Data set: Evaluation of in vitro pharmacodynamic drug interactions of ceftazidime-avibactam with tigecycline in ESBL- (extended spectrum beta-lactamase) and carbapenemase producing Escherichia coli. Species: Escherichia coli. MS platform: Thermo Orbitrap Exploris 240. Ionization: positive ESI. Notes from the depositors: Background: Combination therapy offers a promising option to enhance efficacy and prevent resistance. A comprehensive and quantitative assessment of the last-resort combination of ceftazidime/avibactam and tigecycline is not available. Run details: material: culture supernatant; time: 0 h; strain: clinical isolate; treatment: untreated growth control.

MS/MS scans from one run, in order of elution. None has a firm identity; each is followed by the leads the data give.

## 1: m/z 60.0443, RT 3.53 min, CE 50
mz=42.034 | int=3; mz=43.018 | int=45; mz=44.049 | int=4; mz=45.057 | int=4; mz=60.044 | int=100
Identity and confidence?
Composition C2H6NO+; not identified further. Class: Carboximidic acids and derivatives.
Assigned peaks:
  60.044: C2H6NO+ precursor
  43.018: C2H3O+ (loss of NH3)
  42.034: C2H4N+ (loss of H2O)

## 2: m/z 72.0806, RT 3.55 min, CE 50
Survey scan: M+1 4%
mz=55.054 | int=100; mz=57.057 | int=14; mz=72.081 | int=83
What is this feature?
Composition C4H10N+; not identified further.
Assigned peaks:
  72.081: C4H10N+ precursor
  55.054: C4H7+ (loss of NH3)

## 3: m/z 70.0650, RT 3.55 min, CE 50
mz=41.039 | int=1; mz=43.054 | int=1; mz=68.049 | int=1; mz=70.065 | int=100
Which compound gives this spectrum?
Composition C4H8N+; not identified further.
Assigned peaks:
  70.065: C4H8N+ precursor
  43.054: C3H7+ (loss of HCN)
  41.039: C3H5+ (loss of CH3N)

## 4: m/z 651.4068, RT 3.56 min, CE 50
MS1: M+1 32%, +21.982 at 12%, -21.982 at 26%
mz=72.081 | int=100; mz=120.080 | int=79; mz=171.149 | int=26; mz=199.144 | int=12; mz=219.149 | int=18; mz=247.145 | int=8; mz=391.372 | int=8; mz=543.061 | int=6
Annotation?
Likely formula C16H27N3O4 ([2M+H]+, ion C32H55N6O8+). Another ion of the same compound would help confirm this.
Assigned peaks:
  247.145: C14H19N2O2+
  219.149: C13H19N2O+
  199.144: C10H19N2O2+
  171.149: C9H19N2O+
  120.080: C8H10N+
  72.081: C4H10N+

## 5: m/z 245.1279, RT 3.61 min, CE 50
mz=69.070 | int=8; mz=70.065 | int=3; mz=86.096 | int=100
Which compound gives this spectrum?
[M+H]+ of C14H16N2O2; a weak lead is cyclo(L-Phe-D-Pro), O=C1NC(Cc2ccccc2)C(=O)N2CCCC12 or something close to it. The spectrum may be mixed.
Candidates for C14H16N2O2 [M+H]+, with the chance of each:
  cyclo(L-Phe-D-Pro), O=C1NC(Cc2ccccc2)C(=O)N2CCCC12 (0.33)
  none of these (0.67)
Assigned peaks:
  86.096: C5H12N+
  69.070: C5H9+

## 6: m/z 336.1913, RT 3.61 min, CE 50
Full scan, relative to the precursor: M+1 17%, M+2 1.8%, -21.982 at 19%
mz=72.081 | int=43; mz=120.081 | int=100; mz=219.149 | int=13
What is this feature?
Likely formula C17H25N3O4 ([M+H]+, ion C17H26N3O4+).
Candidates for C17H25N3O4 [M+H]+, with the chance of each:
  Phe-Val-Ala, CC(NC(=O)C(NC(=O)C(N)Cc1ccccc1)C(C)C)C(=O)O (0.30)
  Val-Phe-Ala, CC(NC(=O)C(Cc1ccccc1)NC(=O)C(N)C(C)C)C(=O)O (0.09)
  Val-Ala-Phe, CC(NC(=O)C(N)C(C)C)C(=O)NC(Cc1ccccc1)C(=O)O (0.04)
  none of these (0.57)
Assigned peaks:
  219.149: C13H19N2O+
  120.081: C8H10N+
  72.081: C4H10N+

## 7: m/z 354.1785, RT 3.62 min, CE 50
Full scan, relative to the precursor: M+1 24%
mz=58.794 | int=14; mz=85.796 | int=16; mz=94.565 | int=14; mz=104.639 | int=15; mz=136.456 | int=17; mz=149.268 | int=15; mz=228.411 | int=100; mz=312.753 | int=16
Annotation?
Composition C15H29KN3O4+; not identified further. Another ion of the same compound would help confirm this. Much of the strong signal is not assigned to this ion.

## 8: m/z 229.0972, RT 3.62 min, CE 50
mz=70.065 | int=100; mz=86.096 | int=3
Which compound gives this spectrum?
Tentative composition C13H13N2O2+. Another ion of the same compound would help confirm this. The spectrum may be mixed.
Assigned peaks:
  70.065: C4H8N+

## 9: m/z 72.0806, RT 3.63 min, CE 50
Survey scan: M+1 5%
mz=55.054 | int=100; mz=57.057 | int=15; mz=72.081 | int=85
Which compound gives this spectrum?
Composition C4H10N+; not identified further. Possibly formed in the source.
Assigned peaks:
  72.081: C4H10N+ precursor
  55.054: C4H7+ (loss of NH3)

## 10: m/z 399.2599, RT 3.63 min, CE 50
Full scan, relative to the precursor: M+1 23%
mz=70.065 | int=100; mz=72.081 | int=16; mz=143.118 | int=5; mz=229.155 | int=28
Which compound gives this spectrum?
[M+H]+ of C19H34N4O5; a weak lead is CCC(C)C(NC(=O)C1CCCN1C(=O)C(NC(=O)C(C)N)C(C)C)C(=O)O or something close to it.
Candidates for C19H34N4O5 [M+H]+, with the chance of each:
  CCC(C)C(NC(=O)C1CCCN1C(=O)C(NC(=O)C(C)N)C(C)C)C(=O)O (0.30)
  CC(C)CC(NC(=O)C1CCCN1C(=O)C(NC(=O)C(C)N)C(C)C)C(=O)O (in silico) (0.03)
  none of these (0.67)
Assigned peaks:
  229.155: C11H21N2O3+
  143.118: C7H15N2O+
  72.081: C4H10N+
  70.065: C4H8N+

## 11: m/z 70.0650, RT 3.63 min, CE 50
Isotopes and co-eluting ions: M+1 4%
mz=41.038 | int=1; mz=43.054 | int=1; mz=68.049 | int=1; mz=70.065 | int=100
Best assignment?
Composition C4H8N+; not identified further.
Assigned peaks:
  70.065: C4H8N+ precursor
  43.054: C3H7+ (loss of HCN)
  41.038: C3H5+ (loss of CH3N)

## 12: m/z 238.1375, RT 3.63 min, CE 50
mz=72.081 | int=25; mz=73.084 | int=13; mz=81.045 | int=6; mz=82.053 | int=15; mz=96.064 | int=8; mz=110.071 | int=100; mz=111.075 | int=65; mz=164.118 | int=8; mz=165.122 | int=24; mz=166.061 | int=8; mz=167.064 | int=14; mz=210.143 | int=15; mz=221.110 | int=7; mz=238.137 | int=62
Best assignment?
Likely formula C11H16N4O2 ([M+H]+, ion C11H17N4O2+). Class: Carboxylic acids and derivatives. What was isolated is the M+1 isotope of that ion.

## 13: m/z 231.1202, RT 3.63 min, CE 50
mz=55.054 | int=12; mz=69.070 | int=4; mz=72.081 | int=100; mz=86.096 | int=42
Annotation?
Low-mass fragments fit 86.096 C5H12N+, 72.081 C4H10N+, 55.054 C4H7+. Commonly read as 86.096 (leucine or isoleucine immonium), though other structures fit. Formula: undetermined. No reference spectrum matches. The spectrum may be mixed.

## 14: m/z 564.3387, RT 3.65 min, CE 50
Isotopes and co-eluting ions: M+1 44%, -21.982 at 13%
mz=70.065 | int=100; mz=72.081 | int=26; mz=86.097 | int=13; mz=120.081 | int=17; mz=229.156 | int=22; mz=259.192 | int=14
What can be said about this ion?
Low-mass fragments fit 120.081 C8H10N+, 86.097 C5H12N+, 72.081 C4H10N+, 70.065 C4H8N+. Commonly read as 120.081 (phenylalanine immonium), 70.065 (proline immonium), though other structures fit. Formula: undetermined. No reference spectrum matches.

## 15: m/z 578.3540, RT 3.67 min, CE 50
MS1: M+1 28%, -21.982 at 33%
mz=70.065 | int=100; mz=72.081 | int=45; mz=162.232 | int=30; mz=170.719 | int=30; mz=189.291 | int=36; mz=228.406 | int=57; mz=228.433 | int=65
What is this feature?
Tentative composition C27H49N5NaO7+. Another ion of the same compound would help confirm this. Much of the strong signal is not assigned to this ion.

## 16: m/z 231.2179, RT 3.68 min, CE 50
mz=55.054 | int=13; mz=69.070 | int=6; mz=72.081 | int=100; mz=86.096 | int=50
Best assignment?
Low-mass fragments fit 86.096 C5H12N+, 72.081 C4H10N+. Commonly read as 86.096 (leucine or isoleucine immonium), though other structures fit. Tentative formulas, best first: C11H27N4O+ 0.39. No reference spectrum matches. The spectrum may be mixed.

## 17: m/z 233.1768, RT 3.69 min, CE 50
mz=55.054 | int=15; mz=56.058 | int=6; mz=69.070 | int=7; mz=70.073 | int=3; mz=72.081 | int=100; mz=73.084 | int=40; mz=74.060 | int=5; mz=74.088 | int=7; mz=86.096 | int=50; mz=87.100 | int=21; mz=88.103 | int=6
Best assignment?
[M+H]+ of C11H22N2O3; a weak lead is ValylIsoleucine, CCC(C)C(NC(=O)C(N)C(C)C)C(=O)O or something close to it. What was isolated is the M+2 isotope of that ion. The spectrum may be mixed.

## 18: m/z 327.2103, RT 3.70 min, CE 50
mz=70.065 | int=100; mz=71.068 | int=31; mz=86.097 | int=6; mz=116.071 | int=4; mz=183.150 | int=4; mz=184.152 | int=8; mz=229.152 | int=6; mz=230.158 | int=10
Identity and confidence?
Likely formula C16H27N3O4 ([M+H]+, ion C16H28N3O4+). What was isolated is the M+1 isotope of that ion.

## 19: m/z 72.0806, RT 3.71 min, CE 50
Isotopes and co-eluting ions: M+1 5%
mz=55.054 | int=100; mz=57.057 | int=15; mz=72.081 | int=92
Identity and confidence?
Composition C4H10N+; not identified further.
Assigned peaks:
  72.081: C4H10N+ precursor
  55.054: C4H7+ (loss of NH3)

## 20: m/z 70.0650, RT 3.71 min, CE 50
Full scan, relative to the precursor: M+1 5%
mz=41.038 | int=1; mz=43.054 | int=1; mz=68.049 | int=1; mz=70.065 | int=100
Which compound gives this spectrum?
Composition C4H8N+; not identified further.
Assigned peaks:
  70.065: C4H8N+ precursor
  43.054: C3H7+ (loss of HCN)
  41.038: C3H5+ (loss of CH3N)

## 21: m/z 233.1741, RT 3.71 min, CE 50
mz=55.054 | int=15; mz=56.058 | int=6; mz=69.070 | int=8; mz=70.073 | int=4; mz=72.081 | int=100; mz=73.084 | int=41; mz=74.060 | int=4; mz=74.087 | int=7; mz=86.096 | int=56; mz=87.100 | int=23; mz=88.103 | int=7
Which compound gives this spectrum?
Low-mass fragments fit 86.096 C5H12N+, 72.081 C4H10N+, 69.070 C5H9+, 55.054 C4H7+. Commonly read as 86.096 (leucine or isoleucine immonium), though other structures fit. Formula: undetermined. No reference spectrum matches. The spectrum may be mixed.

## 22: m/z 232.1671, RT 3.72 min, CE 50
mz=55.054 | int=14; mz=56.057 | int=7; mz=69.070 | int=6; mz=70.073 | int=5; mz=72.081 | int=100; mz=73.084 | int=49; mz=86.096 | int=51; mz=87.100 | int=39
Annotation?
Low-mass fragments fit 86.096 C5H12N+, 72.081 C4H10N+, 69.070 C5H9+, 55.054 C4H7+. Commonly read as 86.096 (leucine or isoleucine immonium), though other structures fit. Formula: undetermined. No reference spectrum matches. The spectrum may be mixed.

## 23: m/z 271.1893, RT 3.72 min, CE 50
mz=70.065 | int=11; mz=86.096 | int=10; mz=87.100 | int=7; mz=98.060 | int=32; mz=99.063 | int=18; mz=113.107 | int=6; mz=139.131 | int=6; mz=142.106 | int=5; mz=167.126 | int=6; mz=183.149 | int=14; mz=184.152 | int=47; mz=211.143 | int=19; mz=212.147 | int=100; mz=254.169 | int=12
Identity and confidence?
Low-mass fragments fit 113.107 C6H13N2+, 86.096 C5H12N+, 70.065 C4H8N+. Formula: undetermined. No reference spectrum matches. The spectrum may be mixed.

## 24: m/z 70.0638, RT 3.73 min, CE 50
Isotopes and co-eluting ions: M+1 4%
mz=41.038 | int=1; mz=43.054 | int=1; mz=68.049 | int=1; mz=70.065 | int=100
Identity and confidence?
Tentative composition C4H8N+.
Assigned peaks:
  70.065: C4H8N+ precursor
  43.054: C3H7+ (loss of HCN)
  41.038: C3H5+ (loss of CH3N)

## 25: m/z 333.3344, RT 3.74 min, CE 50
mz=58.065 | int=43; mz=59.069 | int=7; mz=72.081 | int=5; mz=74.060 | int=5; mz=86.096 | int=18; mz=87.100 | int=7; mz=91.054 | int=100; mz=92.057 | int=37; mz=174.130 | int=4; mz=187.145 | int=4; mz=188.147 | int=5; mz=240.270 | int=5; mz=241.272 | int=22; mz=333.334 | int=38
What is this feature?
[M]+ of C23H42N; probably Benzyl-dimethyl-tetradecylammonium, CCCCCCCCCCCCCC[N+](C)(C)Cc1ccccc1 or a near isomer. What was isolated is the M+1 isotope of that ion.

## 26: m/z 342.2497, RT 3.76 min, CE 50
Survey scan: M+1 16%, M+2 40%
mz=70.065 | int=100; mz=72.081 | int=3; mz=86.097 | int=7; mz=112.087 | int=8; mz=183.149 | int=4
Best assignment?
Tentative formulas, best first: C16H32N5O3+ 0.68. Top candidate: [M+H]+ of C16H31N5O3. If C16H32N5O3+: main product ions: 183.149 C10H19N2O+, 112.087 C5H10N3+, 86.097 C5H12N+, 70.065 C4H8N+. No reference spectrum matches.

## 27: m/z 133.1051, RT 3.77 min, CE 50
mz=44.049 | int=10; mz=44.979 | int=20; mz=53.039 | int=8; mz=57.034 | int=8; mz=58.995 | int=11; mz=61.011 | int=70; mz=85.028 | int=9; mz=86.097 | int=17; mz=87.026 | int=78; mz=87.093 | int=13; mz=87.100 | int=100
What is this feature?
Composition C6H14NO2+; not identified further. What was isolated is the M+1 isotope of that ion.

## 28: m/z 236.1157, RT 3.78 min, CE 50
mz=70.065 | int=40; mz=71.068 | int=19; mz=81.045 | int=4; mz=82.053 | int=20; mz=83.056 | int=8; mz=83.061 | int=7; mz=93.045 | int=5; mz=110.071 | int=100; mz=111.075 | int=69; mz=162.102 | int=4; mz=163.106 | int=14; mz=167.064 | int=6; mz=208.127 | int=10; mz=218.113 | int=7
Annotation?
Low-mass fragments fit 110.071 C5H8N3+, 70.065 C4H8N+. Commonly read as 110.071 (histidine immonium), 70.065 (proline immonium), though other structures fit. Formula: undetermined. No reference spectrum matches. The spectrum may be mixed.

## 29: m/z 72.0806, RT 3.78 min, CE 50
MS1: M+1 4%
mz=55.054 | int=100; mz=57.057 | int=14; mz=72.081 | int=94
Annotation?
Composition C4H10N+; not identified further.
Assigned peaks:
  72.081: C4H10N+ precursor
  55.054: C4H7+ (loss of NH3)
